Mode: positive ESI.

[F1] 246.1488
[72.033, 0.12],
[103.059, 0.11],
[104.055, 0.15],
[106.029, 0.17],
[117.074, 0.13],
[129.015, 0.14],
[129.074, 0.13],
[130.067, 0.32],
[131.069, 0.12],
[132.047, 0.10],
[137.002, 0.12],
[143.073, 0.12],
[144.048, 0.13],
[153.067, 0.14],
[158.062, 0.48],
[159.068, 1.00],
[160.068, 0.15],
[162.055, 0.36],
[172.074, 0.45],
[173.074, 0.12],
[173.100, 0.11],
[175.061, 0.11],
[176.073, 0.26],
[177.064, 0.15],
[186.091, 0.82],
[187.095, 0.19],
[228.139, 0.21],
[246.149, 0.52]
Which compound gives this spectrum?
Neutral losses: H2O to 228.139. Likely formula C15H19NO2 ([M+H]+, ion C15H20NO2+). RT 307 s.

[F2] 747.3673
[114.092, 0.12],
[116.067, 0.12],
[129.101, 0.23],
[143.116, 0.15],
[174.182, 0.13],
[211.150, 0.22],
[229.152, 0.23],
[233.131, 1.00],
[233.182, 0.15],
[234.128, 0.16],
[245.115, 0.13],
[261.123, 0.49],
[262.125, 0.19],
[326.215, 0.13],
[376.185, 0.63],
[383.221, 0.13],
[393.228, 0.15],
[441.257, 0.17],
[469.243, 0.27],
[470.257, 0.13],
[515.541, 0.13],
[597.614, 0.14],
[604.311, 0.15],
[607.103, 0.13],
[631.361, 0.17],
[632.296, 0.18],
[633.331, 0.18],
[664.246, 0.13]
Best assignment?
Likely formula C39H50N6O9 ([M+H]+, ion C39H51N6O9+). This scan alone may not settle the call. RT 271 s.

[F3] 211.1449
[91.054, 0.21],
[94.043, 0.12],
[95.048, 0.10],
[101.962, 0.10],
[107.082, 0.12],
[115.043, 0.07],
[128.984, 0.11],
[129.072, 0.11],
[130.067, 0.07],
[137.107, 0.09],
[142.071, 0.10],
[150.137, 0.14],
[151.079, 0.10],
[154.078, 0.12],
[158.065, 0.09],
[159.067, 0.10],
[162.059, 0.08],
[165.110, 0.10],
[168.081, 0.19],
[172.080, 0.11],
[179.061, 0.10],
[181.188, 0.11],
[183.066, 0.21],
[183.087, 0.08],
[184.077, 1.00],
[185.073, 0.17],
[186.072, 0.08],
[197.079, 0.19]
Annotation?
Fragments with one fitting formula: 137.107 C8H13N2+, 91.054 C7H7+. RT 270 s.

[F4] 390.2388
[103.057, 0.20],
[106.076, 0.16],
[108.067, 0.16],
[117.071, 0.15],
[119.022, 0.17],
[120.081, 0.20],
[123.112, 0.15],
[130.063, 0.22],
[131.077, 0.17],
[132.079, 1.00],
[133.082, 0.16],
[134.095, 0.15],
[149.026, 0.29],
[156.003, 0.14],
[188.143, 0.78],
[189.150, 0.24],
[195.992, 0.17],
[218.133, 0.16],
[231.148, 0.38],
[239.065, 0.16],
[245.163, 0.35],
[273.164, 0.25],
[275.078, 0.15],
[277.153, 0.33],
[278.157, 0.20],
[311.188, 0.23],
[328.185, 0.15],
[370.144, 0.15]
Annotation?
Fragments with one fitting formula: 120.081 C8H10N+. RT 266 s.

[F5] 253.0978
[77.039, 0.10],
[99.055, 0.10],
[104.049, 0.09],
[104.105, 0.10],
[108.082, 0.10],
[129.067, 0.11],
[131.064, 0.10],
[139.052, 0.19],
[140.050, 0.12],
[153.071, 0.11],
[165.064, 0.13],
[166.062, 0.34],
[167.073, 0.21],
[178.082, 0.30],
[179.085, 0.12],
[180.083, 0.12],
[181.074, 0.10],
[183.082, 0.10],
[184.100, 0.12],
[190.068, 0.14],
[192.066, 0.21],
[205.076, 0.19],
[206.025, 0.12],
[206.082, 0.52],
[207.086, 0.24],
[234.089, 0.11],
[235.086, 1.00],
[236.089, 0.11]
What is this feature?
Neutral losses: H2O to 235.086. Likely formula C15H12N2O2 ([M+H]+, ion C15H13N2O2+). RT 279 s.
Chance of each structure for C15H12N2O2 [M+H]+: 4-[(1-methylpyrrol-2-yl)methylidene]isoquinoline-1,3-dione, Cn1cccc1C=C1C(=O)NC(=O)c2ccccc21 (18%); something else (82%)

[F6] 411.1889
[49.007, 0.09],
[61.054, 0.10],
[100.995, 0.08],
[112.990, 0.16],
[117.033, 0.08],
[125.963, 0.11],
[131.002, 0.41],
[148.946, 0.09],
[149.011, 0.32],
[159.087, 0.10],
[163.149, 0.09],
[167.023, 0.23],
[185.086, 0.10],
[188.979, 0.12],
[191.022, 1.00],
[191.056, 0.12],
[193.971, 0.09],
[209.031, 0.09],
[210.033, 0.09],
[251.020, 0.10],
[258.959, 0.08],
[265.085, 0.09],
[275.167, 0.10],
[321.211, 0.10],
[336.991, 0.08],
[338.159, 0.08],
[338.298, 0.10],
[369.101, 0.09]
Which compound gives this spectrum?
Main product ions: 209.031 C10H6N2NaO2+, 191.056 C11H8N2Na+, 117.033 C8H5O+, 49.007 C4H+. Ion formula probably C21H28N2NaO5+. RT 315 s.

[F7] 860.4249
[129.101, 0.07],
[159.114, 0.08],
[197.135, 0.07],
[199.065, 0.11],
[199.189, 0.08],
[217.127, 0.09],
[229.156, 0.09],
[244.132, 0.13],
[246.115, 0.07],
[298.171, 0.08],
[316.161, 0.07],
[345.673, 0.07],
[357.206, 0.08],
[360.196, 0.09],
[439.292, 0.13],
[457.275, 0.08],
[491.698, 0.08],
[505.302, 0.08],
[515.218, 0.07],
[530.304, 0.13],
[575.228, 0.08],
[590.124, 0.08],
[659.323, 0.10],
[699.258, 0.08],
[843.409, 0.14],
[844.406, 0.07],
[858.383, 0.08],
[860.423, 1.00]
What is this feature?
Likely formula C41H59N9O10 ([M+Na]+, ion C41H59N9NaO10+). Another ion of the same compound would help confirm this. RT 225 s.

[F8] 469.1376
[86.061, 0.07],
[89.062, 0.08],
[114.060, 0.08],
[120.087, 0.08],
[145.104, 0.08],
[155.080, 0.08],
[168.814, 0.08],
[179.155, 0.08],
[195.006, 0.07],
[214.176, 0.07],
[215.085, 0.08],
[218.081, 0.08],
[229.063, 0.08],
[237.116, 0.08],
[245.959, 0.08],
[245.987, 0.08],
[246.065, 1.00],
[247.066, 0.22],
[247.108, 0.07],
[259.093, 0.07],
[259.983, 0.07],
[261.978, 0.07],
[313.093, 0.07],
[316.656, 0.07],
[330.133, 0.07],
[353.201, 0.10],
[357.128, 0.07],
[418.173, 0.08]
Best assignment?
[2M+Na]+ of C13H9N3O, probably phenazine-1-carboxamide, NC(=O)c1cccc2nc3ccccc3nc12. Another ion of the same compound would help confirm this. RT 264 s.

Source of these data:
Study organism: Homo sapiens
MS platform: maXis
Study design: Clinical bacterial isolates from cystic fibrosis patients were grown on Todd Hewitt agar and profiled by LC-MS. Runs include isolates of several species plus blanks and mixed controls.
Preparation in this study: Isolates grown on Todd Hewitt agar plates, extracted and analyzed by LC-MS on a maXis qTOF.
Medium: Todd Hewitt agar
Material: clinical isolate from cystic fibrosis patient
Dataset: CF Strains Todd Hewitt Agar
